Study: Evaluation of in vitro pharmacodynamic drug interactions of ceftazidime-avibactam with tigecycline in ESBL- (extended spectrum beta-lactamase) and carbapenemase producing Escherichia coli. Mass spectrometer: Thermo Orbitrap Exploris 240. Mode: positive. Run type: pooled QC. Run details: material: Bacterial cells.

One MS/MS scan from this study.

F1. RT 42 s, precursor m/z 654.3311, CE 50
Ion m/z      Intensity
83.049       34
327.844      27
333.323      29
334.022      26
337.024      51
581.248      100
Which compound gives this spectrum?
Best ion formula, uncertain: C33H54NO8P2+. A better scan would help confirm this.
